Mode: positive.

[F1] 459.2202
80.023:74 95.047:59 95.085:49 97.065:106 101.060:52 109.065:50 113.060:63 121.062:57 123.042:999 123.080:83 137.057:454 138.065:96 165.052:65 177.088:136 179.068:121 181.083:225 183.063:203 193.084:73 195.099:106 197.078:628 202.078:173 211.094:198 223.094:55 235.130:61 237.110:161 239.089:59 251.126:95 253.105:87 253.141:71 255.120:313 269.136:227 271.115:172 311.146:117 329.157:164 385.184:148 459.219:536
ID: Likely formula C20H36O10 ([M+Na]+, ion C20H36NaO10+). (p = 0.75). Retention 446 s.
Peak formulas, by exact mass: m/z 459.219 C20H36NaO10+ precursor; m/z 385.184 C17H30NaO8+ loss of C3H6O2; m/z 329.157 C14H26NaO7+; m/z 311.146 C14H24NaO6+; m/z 271.115 C11H20NaO6+; m/z 269.136 C12H22NaO5+; m/z 255.120 C11H20NaO5+; m/z 253.141 C12H22NaO4+; m/z 253.105 C11H18NaO5+; m/z 251.126 C12H20NaO4+; m/z 239.089 C10H16NaO5+; m/z 237.110 C11H18NaO4+; m/z 235.130 C12H20NaO3+; m/z 223.094 C10H16NaO4+; m/z 211.094 C9H16NaO4+; m/z 197.078 C8H14NaO4+; m/z 195.099 C9H16NaO3+; m/z 193.084 C9H14NaO3+; m/z 183.063 C7H12NaO4+; m/z 181.083 C8H14NaO3+; m/z 179.068 C8H12NaO3+; m/z 177.088 C9H14NaO2+; m/z 165.052 C7H10NaO3+; m/z 137.057 C6H10NaO2+; m/z 123.042 C5H8NaO2+; m/z 121.062 C6H10NaO+; m/z 113.060 C6H9O2+; m/z 109.065 C7H9O+; m/z 101.060 C5H9O2+; m/z 97.065 C6H9O+; m/z 95.085 C7H11+; m/z 95.047 C4H8NaO+

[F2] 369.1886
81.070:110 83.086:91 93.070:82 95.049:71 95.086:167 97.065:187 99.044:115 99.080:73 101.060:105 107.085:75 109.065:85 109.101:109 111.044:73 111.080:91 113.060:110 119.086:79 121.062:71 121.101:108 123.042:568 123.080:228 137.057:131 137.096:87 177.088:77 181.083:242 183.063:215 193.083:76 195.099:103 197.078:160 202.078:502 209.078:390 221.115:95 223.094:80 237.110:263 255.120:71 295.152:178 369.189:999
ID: Likely formula C17H30O7 ([M+Na]+, ion C17H30NaO7+). This scan alone may not settle the call. (p = 0.79). Retention 448 s.
Peak formulas, by exact mass: m/z 369.189 C17H30NaO7+ precursor; m/z 295.152 C14H24NaO5+ loss of C3H6O2; m/z 255.120 C11H20NaO5+; m/z 237.110 C11H18NaO4+; m/z 223.094 C10H16NaO4+; m/z 221.115 C11H18NaO3+; m/z 209.078 C9H14NaO4+; m/z 197.078 C8H14NaO4+; m/z 195.099 C9H16NaO3+; m/z 193.083 C9H14NaO3+; m/z 183.063 C7H12NaO4+; m/z 181.083 C8H14NaO3+; m/z 177.088 C9H14NaO2+; m/z 137.057 C6H10NaO2+; m/z 123.042 C5H8NaO2+; m/z 121.062 C6H10NaO+; m/z 119.086 C9H11+; m/z 113.060 C6H9O2+; m/z 111.080 C7H11O+; m/z 111.044 C6H7O2+; m/z 109.101 C8H13+; m/z 109.065 C7H9O+; m/z 107.085 C8H11+; m/z 101.060 C5H9O2+; m/z 99.080 C6H11O+; m/z 99.044 C5H7O2+; m/z 97.065 C6H9O+; m/z 95.086 C7H11+; m/z 95.049 C6H7O+; m/z 93.070 C7H9+; m/z 83.086 C6H11+; m/z 81.070 C6H9+

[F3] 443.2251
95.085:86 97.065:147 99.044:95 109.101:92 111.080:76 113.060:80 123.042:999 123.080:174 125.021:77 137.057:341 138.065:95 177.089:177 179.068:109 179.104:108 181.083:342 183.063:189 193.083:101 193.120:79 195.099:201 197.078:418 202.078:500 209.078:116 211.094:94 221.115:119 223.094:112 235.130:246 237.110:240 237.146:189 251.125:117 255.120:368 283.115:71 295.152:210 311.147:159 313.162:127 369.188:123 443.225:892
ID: Likely formula C20H36O9 ([M+Na]+, ion C20H36NaO9+). (p = 0.73). Retention 450 s.
Peak formulas, by exact mass: m/z 443.225 C20H36NaO9+ precursor; m/z 369.188 C17H30NaO7+ loss of C3H6O2; m/z 313.162 C14H26NaO6+; m/z 311.147 C14H24NaO6+; m/z 295.152 C14H24NaO5+; m/z 283.115 C12H20NaO6+; m/z 255.120 C11H20NaO5+; m/z 251.125 C12H20NaO4+; m/z 237.146 C12H22NaO3+; m/z 237.110 C11H18NaO4+; m/z 235.130 C12H20NaO3+; m/z 223.094 C10H16NaO4+; m/z 221.115 C11H18NaO3+; m/z 211.094 C9H16NaO4+; m/z 209.078 C9H14NaO4+; m/z 197.078 C8H14NaO4+; m/z 195.099 C9H16NaO3+; m/z 193.120 C10H18NaO2+; m/z 193.083 C9H14NaO3+; m/z 183.063 C7H12NaO4+; m/z 181.083 C8H14NaO3+; m/z 179.104 C9H16NaO2+; m/z 179.068 C8H12NaO3+; m/z 177.089 C9H14NaO2+; m/z 137.057 C6H10NaO2+; m/z 125.021 C4H6NaO3+; m/z 123.042 C5H8NaO2+; m/z 113.060 C6H9O2+; m/z 111.080 C7H11O+; m/z 109.101 C8H13+; m/z 99.044 C5H7O2+; m/z 97.065 C6H9O+; m/z 95.085 C7H11+

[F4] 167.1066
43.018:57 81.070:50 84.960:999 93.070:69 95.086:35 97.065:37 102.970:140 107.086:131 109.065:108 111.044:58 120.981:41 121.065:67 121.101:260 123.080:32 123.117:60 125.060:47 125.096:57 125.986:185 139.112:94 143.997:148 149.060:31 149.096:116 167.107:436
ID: Ion formula C10H15O2+; adduct and structure open. Some main peaks are unassigned, so the spectrum may be mixed. Retention 450 s.

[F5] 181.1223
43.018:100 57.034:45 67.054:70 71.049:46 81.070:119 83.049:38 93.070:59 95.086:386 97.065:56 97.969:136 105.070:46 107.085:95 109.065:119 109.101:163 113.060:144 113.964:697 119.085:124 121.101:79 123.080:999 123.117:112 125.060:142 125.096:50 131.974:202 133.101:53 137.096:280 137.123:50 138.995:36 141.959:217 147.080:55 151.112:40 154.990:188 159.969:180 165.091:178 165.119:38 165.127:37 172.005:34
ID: Ion formula C11H17O2+; adduct and structure open. This scan alone may not settle the call. (p = 0.98). Retention 451 s.
Peak formulas, by exact mass: m/z 165.091 C10H13O2+ loss of CH4; m/z 147.080 C10H11O+ loss of CH6O; m/z 133.101 C10H13+ loss of CH4O2; m/z 125.060 C7H9O2+ loss of C4H8; m/z 119.085 C9H11+ loss of C2H6O2; m/z 113.060 C6H9O2+ loss of C5H8; m/z 109.101 C8H13+ loss of C3H4O2; m/z 109.065 C7H9O+ loss of C4H8O; m/z 107.085 C8H11+ loss of C3H6O2; m/z 105.070 C8H9+ loss of C3H8O2; m/z 97.065 C6H9O+ loss of C5H8O; m/z 95.086 C7H11+ loss of C4H6O2; m/z 93.070 C7H9+ loss of C4H8O2; m/z 81.070 C6H9+; m/z 71.049 C4H7O+; m/z 67.054 C5H7+; m/z 57.034 C3H5O+; m/z 43.018 C2H3O+

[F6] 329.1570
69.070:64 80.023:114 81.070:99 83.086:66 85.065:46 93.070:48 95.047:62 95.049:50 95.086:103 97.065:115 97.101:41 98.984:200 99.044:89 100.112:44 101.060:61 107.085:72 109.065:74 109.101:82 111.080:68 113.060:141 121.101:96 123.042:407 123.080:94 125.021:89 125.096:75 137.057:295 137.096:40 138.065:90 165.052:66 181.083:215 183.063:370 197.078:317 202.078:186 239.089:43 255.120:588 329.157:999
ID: Likely formula C14H26O7 ([M+Na]+, ion C14H26NaO7+). (p = 0.80). Retention 453 s.
Peak formulas, by exact mass: m/z 329.157 C14H26NaO7+ precursor; m/z 255.120 C11H20NaO5+ loss of C3H6O2; m/z 239.089 C10H16NaO5+ loss of C4H10O2; m/z 197.078 C8H14NaO4+; m/z 183.063 C7H12NaO4+; m/z 181.083 C8H14NaO3+; m/z 165.052 C7H10NaO3+; m/z 137.057 C6H10NaO2+; m/z 125.021 C4H6NaO3+; m/z 123.042 C5H8NaO2+; m/z 113.060 C6H9O2+; m/z 111.080 C7H11O+; m/z 109.101 C8H13+; m/z 109.065 C7H9O+; m/z 107.085 C8H11+; m/z 101.060 C5H9O2+; m/z 99.044 C5H7O2+; m/z 97.101 C7H13+; m/z 97.065 C6H9O+; m/z 95.086 C7H11+; m/z 95.049 C6H7O+; m/z 95.047 C4H8NaO+; m/z 93.070 C7H9+; m/z 85.065 C5H9O+; m/z 83.086 C6H11+; m/z 81.070 C6H9+; m/z 69.070 C5H9+

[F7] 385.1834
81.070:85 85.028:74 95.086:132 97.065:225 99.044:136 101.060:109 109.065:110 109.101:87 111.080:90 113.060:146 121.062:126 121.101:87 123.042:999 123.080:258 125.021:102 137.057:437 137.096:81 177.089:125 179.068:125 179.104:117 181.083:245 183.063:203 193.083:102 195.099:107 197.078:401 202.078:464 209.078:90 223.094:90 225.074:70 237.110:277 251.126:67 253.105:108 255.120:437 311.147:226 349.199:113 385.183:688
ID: Tentative composition C17H30NaO8+. (p = 0.62). Retention 456 s.
Peak formulas, by exact mass: m/z 385.183 C17H30NaO8+ precursor; m/z 311.147 C14H24NaO6+ loss of C3H6O2; m/z 255.120 C11H20NaO5+; m/z 253.105 C11H18NaO5+; m/z 251.126 C12H20NaO4+; m/z 237.110 C11H18NaO4+; m/z 225.074 C9H14NaO5+; m/z 223.094 C10H16NaO4+; m/z 209.078 C9H14NaO4+; m/z 197.078 C8H14NaO4+; m/z 195.099 C9H16NaO3+; m/z 193.083 C9H14NaO3+; m/z 183.063 C7H12NaO4+; m/z 181.083 C8H14NaO3+; m/z 179.104 C9H16NaO2+; m/z 179.068 C8H12NaO3+; m/z 177.089 C9H14NaO2+; m/z 137.057 C6H10NaO2+; m/z 125.021 C4H6NaO3+; m/z 123.042 C5H8NaO2+; m/z 121.062 C6H10NaO+; m/z 113.060 C6H9O2+; m/z 111.080 C7H11O+; m/z 109.101 C8H13+; m/z 109.065 C7H9O+; m/z 101.060 C5H9O2+; m/z 99.044 C5H7O2+; m/z 97.065 C6H9O+; m/z 95.086 C7H11+; m/z 85.028 C4H5O2+; m/z 81.070 C6H9+

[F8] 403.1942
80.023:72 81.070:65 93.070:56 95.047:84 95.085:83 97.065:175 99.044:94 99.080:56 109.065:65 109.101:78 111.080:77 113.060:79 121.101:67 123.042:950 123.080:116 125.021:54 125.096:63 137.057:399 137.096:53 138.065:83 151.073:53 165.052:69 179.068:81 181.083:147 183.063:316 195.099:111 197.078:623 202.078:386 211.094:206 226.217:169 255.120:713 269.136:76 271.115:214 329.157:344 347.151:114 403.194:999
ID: Tentative composition C17H32NaO9+. (p = 0.64). Retention 456 s.
Peak formulas, by exact mass: m/z 403.194 C17H32NaO9+ precursor; m/z 329.157 C14H26NaO7+ loss of C3H6O2; m/z 271.115 C11H20NaO6+; m/z 269.136 C12H22NaO5+; m/z 255.120 C11H20NaO5+; m/z 211.094 C9H16NaO4+; m/z 197.078 C8H14NaO4+; m/z 195.099 C9H16NaO3+; m/z 183.063 C7H12NaO4+; m/z 181.083 C8H14NaO3+; m/z 179.068 C8H12NaO3+; m/z 165.052 C7H10NaO3+; m/z 151.073 C7H12NaO2+; m/z 137.057 C6H10NaO2+; m/z 125.021 C4H6NaO3+; m/z 123.042 C5H8NaO2+; m/z 113.060 C6H9O2+; m/z 111.080 C7H11O+; m/z 109.101 C8H13+; m/z 109.065 C7H9O+; m/z 99.080 C6H11O+; m/z 99.044 C5H7O2+; m/z 97.065 C6H9O+; m/z 95.085 C7H11+; m/z 95.047 C4H8NaO+; m/z 93.070 C7H9+; m/z 81.070 C6H9+

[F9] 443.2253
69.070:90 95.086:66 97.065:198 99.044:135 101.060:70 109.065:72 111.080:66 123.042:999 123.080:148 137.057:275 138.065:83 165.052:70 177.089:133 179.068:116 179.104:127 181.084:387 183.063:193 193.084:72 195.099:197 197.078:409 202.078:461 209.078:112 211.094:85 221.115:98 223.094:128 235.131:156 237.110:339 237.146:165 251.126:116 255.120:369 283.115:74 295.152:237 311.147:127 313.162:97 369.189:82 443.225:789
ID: Likely formula C20H36O9 ([M+Na]+, ion C20H36NaO9+). (p = 0.73). Retention 456 s.
Peak formulas, by exact mass: m/z 443.225 C20H36NaO9+ precursor; m/z 369.189 C17H30NaO7+ loss of C3H6O2; m/z 313.162 C14H26NaO6+; m/z 311.147 C14H24NaO6+; m/z 295.152 C14H24NaO5+; m/z 283.115 C12H20NaO6+; m/z 255.120 C11H20NaO5+; m/z 251.126 C12H20NaO4+; m/z 237.146 C12H22NaO3+; m/z 237.110 C11H18NaO4+; m/z 235.131 C12H20NaO3+; m/z 223.094 C10H16NaO4+; m/z 221.115 C11H18NaO3+; m/z 211.094 C9H16NaO4+; m/z 209.078 C9H14NaO4+; m/z 197.078 C8H14NaO4+; m/z 195.099 C9H16NaO3+; m/z 193.084 C9H14NaO3+; m/z 183.063 C7H12NaO4+; m/z 181.084 C8H14NaO3+; m/z 179.104 C9H16NaO2+; m/z 179.068 C8H12NaO3+; m/z 177.089 C9H14NaO2+; m/z 165.052 C7H10NaO3+; m/z 137.057 C6H10NaO2+; m/z 123.042 C5H8NaO2+; m/z 111.080 C7H11O+; m/z 109.065 C7H9O+; m/z 101.060 C5H9O2+; m/z 99.044 C5H7O2+; m/z 97.065 C6H9O+; m/z 95.086 C7H11+; m/z 69.070 C5H9+

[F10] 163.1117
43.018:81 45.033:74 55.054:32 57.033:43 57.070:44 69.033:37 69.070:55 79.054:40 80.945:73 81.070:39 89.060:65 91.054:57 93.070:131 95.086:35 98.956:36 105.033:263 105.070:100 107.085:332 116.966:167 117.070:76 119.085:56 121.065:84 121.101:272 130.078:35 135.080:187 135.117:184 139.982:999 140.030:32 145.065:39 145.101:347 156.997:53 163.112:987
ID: Tentative composition C11H15O+. (p = 0.84). Retention 458 s.
Peak formulas, by exact mass: m/z 163.112 C11H15O+ precursor; m/z 145.101 C11H13+ loss of H2O; m/z 135.117 C10H15+ loss of CO; m/z 135.080 C9H11O+ loss of C2H4; m/z 121.065 C8H9O+ loss of C3H6; m/z 119.085 C9H11+ loss of C2H4O; m/z 117.070 C9H9+ loss of C2H6O; m/z 107.085 C8H11+ loss of C3H4O; m/z 105.070 C8H9+ loss of C3H6O; m/z 105.033 C7H5O+ loss of C4H10; m/z 93.070 C7H9+ loss of C4H6O; m/z 91.054 C7H7+ loss of C4H8O; m/z 69.070 C5H9+ loss of C6H6O; m/z 57.070 C4H9+; m/z 57.033 C3H5O+; m/z 45.033 C2H5O+; m/z 43.018 C2H3O+

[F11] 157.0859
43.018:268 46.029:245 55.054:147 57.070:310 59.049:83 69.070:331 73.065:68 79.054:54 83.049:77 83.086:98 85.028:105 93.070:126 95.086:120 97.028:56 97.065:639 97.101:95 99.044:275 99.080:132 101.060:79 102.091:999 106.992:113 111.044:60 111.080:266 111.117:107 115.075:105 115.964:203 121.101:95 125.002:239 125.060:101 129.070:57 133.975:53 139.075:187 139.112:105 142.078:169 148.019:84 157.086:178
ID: Likely formula C8H12O3 ([M+H]+, ion C8H13O3+). (p = 0.85). Retention 459 s.
Peak formulas, by exact mass: m/z 157.086 C8H13O3+ precursor; m/z 139.075 C8H11O2+ loss of H2O; m/z 125.060 C7H9O2+ loss of CH4O; m/z 115.075 C6H11O2+ loss of C2H2O; m/z 111.080 C7H11O+ loss of CH2O2; m/z 111.044 C6H7O2+ loss of C2H6O; m/z 101.060 C5H9O2+ loss of C3H4O; m/z 99.080 C6H11O+ loss of C2H2O2; m/z 99.044 C5H7O2+ loss of C3H6O; m/z 97.065 C6H9O+ loss of C2H4O2; m/z 97.028 C5H5O2+ loss of C3H8O; m/z 95.086 C7H11+ loss of CH2O3; m/z 93.070 C7H9+ loss of CH2O2 + H2O; m/z 85.028 C4H5O2+ loss of C4H8O; m/z 83.086 C6H11+ loss of C2H2O3; m/z 83.049 C5H7O+ loss of C3H6O2; m/z 79.054 C6H7+ loss of C2H6O3; m/z 73.065 C4H9O+ loss of C4H4O2; m/z 69.070 C5H9+ loss of C3H4O3; m/z 59.049 C3H7O+ loss of C5H6O2; m/z 57.070 C4H9+; m/z 55.054 C4H7+; m/z 43.018 C2H3O+

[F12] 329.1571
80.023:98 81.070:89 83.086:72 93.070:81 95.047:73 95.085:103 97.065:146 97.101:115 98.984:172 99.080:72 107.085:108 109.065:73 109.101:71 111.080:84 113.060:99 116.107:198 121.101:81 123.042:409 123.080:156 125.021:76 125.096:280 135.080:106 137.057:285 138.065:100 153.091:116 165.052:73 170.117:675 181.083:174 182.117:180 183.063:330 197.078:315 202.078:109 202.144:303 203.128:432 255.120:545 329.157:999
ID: Likely formula C14H26O7 ([M+Na]+, ion C14H26NaO7+). This scan alone may not settle the call. (p = 0.76). Retention 460 s.
Peak formulas, by exact mass: m/z 329.157 C14H26NaO7+ precursor; m/z 255.120 C11H20NaO5+ loss of C3H6O2; m/z 203.128 C10H19O4+; m/z 197.078 C8H14NaO4+; m/z 183.063 C7H12NaO4+; m/z 181.083 C8H14NaO3+; m/z 165.052 C7H10NaO3+; m/z 153.091 C9H13O2+; m/z 137.057 C6H10NaO2+; m/z 135.080 C9H11O+; m/z 125.021 C4H6NaO3+; m/z 123.042 C5H8NaO2+; m/z 113.060 C6H9O2+; m/z 111.080 C7H11O+; m/z 109.101 C8H13+; m/z 109.065 C7H9O+; m/z 107.085 C8H11+; m/z 99.080 C6H11O+; m/z 97.101 C7H13+; m/z 97.065 C6H9O+; m/z 95.085 C7H11+; m/z 95.047 C4H8NaO+; m/z 93.070 C7H9+; m/z 83.086 C6H11+; m/z 81.070 C6H9+

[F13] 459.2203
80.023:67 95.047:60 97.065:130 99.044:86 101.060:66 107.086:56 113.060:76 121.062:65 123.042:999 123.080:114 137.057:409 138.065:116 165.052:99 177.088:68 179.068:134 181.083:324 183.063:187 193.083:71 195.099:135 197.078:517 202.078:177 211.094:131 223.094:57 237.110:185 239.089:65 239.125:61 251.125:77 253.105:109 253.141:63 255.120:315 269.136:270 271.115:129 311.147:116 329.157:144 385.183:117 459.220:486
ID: Reads as magnesium adduct ion (MgC16H38N3O8Cl+). (p = 0.57). Retention 460 s.

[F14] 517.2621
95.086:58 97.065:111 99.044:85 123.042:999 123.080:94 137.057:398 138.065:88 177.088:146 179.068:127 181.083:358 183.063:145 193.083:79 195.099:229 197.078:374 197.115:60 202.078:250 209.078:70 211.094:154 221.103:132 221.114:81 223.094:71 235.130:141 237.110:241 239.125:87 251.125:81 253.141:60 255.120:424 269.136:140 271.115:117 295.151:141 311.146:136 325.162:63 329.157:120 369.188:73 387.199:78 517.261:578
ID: By mass alone: 99.044 C5H7O2+, 97.065 C6H9O+, 95.086 C7H11+. Tentative formulas, best first: C23H42NaO11+ (score 0.37, explains 96%). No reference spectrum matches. Retention 460 s.

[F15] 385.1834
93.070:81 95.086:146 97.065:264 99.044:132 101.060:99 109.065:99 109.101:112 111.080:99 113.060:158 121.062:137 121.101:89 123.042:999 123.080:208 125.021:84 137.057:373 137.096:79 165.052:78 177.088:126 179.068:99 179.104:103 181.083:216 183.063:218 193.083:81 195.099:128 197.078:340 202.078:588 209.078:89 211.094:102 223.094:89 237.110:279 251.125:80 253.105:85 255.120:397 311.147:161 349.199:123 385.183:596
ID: Tentative composition C17H30NaO8+. (p = 0.62). Retention 463 s.
Peak formulas, by exact mass: m/z 385.183 C17H30NaO8+ precursor; m/z 311.147 C14H24NaO6+ loss of C3H6O2; m/z 255.120 C11H20NaO5+; m/z 253.105 C11H18NaO5+; m/z 251.125 C12H20NaO4+; m/z 237.110 C11H18NaO4+; m/z 223.094 C10H16NaO4+; m/z 211.094 C9H16NaO4+; m/z 209.078 C9H14NaO4+; m/z 197.078 C8H14NaO4+; m/z 195.099 C9H16NaO3+; m/z 193.083 C9H14NaO3+; m/z 183.063 C7H12NaO4+; m/z 181.083 C8H14NaO3+; m/z 179.104 C9H16NaO2+; m/z 179.068 C8H12NaO3+; m/z 177.088 C9H14NaO2+; m/z 165.052 C7H10NaO3+; m/z 137.057 C6H10NaO2+; m/z 125.021 C4H6NaO3+; m/z 123.042 C5H8NaO2+; m/z 121.062 C6H10NaO+; m/z 113.060 C6H9O2+; m/z 111.080 C7H11O+; m/z 109.101 C8H13+; m/z 109.065 C7H9O+; m/z 101.060 C5H9O2+; m/z 99.044 C5H7O2+; m/z 97.065 C6H9O+; m/z 95.086 C7H11+; m/z 93.070 C7H9+

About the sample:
Source given for the study: environmental samples
Study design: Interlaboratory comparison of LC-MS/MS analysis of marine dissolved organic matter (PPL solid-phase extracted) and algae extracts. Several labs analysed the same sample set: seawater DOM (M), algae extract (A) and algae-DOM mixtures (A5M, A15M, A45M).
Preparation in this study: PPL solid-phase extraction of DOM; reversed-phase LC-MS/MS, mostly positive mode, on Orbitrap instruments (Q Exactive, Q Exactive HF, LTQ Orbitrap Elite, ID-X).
Method: laboratory 19
Material: algae extract
Extract: PPL solid-phase extraction
Project: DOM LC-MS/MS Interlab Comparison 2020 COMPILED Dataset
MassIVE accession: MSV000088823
